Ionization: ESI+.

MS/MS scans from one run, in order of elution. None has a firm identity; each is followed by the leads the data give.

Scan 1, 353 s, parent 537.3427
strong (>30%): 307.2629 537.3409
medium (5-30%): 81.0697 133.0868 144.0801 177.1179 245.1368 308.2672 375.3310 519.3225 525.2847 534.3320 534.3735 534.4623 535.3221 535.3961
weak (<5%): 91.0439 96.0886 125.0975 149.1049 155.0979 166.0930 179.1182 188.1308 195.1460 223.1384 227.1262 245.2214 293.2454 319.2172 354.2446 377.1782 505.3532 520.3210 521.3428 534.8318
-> Ion formula probably C30H49O8+.

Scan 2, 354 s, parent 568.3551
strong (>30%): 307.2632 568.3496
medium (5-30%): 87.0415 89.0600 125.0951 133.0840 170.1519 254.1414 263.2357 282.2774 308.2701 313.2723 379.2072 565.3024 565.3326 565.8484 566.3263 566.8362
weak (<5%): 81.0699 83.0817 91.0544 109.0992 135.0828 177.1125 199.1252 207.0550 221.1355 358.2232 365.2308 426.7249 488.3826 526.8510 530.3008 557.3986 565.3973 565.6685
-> Small ions: 91.0544 C7H7+, 89.0600 C4H9O2+, 81.0699 C6H9+.

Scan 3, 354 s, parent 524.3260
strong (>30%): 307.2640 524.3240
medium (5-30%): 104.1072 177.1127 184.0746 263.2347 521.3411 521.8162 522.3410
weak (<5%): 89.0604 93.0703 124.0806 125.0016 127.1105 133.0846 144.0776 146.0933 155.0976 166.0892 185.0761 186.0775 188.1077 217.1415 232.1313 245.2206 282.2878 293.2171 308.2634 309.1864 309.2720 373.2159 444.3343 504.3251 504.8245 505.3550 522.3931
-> Small ions: 104.1072 C5H14NO+, 93.0703 C7H9+.

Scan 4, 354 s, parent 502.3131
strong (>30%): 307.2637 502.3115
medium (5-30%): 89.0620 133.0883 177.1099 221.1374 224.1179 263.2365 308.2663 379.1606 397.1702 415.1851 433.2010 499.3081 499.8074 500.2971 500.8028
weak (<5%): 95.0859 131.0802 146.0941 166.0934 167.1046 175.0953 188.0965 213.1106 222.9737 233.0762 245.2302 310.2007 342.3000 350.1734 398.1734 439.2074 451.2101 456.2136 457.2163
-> Ion formula probably C27H45NNaO6+. A better scan would help confirm this.

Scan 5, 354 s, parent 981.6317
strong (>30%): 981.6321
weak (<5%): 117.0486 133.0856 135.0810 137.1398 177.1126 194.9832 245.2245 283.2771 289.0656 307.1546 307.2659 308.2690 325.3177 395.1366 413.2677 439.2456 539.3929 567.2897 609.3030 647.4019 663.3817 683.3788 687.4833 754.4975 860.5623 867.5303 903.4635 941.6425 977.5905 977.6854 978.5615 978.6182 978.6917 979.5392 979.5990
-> Small ions: 135.0810 C9H11O+, 133.0856 C6H13O3+.

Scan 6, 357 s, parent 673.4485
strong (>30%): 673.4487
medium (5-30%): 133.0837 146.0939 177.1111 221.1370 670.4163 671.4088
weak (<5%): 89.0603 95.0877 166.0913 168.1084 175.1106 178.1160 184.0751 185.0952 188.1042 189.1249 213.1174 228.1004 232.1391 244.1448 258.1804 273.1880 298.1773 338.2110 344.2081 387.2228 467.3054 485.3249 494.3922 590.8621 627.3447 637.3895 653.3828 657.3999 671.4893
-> Ion formula probably C34H66NaO11+. This spectrum alone may not be enough to confirm it.

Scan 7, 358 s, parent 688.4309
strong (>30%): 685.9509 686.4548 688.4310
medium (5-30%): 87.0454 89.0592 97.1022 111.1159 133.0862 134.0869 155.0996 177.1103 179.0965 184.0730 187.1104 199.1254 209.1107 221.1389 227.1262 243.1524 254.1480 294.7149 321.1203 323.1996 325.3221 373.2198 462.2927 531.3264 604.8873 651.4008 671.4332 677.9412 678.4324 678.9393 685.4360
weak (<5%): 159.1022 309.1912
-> Small ions: 133.0862 C6H13O3+, 89.0592 C4H9O2+.

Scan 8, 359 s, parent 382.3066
strong (>30%): 144.0760 [C5H10N3O2+] 382.3060 [C21H40N3O3+ precursor]
medium (5-30%): 127.0505 [C5H7N2O2+] 145.0789 341.2147
weak (<5%): 87.0557 282.2785 359.2239 365.2835
-> Ion formula probably C21H40N3O3+. A better scan would help confirm this. Confidence 0.79.

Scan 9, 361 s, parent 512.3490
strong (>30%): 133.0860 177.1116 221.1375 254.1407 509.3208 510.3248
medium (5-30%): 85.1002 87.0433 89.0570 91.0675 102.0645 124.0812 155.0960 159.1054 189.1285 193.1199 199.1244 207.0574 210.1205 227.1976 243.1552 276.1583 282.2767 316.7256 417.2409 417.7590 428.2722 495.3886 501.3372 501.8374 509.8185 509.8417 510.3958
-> Small ions: 133.0860 C6H13O3+, 87.0433 C4H7O2+.

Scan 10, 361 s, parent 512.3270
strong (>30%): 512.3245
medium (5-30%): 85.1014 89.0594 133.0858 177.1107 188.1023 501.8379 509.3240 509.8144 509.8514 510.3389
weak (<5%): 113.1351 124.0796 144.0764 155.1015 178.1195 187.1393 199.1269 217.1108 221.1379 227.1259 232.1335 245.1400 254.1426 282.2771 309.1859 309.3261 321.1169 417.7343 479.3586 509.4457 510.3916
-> Small ions: 144.0764 C5H10N3O2+, 133.0858 C6H13O3+, 89.0594 C4H9O2+, 85.1014 C6H13+.

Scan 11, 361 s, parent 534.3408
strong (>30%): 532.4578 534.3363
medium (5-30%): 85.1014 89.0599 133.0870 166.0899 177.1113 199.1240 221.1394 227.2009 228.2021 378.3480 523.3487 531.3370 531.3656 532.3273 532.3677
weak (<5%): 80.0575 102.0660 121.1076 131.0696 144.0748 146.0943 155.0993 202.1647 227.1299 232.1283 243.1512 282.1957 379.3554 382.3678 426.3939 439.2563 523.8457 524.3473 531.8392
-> Small ions: 102.0660 C3H8N3O+, 89.0599 C4H9O2+, 85.1014 C6H13+.

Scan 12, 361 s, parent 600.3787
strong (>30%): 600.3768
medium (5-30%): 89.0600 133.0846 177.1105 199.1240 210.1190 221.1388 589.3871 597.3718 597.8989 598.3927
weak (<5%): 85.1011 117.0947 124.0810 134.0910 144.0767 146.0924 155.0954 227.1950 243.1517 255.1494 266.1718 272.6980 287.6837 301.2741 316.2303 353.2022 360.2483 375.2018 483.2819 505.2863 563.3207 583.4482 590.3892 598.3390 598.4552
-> Small ions: 146.0924 C5H12N3O2+, 144.0767 C5H10N3O2+, 89.0600 C4H9O2+, 85.1011 C6H13+.

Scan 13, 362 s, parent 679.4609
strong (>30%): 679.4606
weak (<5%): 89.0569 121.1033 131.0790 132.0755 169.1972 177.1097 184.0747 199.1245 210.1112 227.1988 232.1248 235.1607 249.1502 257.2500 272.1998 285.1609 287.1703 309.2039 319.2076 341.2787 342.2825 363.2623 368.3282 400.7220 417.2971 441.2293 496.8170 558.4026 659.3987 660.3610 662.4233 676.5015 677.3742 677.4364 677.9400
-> Ion formula probably C33H68NaO12+. This ion alone may not settle the call.

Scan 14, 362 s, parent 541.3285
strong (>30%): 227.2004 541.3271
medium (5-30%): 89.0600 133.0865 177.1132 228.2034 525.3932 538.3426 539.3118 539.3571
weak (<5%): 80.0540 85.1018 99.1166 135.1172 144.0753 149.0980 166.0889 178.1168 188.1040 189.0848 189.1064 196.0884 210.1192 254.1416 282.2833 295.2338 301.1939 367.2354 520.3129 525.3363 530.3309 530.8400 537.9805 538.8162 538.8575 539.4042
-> Small ions: 135.1172 C10H15+, 99.1166 C7H15+, 89.0600 C4H9O2+.

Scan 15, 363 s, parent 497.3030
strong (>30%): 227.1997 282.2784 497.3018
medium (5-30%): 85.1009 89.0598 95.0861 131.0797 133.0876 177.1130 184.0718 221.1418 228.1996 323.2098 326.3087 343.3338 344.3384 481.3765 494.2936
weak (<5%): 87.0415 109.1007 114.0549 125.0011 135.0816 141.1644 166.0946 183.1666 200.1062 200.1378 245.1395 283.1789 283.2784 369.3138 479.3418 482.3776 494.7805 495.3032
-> Small ions: 114.0549 C5H8NO2+, 109.1007 C8H13+, 95.0861 C7H11+, 89.0598 C4H9O2+, 85.1009 C6H13+.

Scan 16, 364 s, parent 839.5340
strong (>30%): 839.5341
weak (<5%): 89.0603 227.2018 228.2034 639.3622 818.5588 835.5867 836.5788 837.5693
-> Ion formula probably C40H80NaO16+. This ion alone may not settle the call.
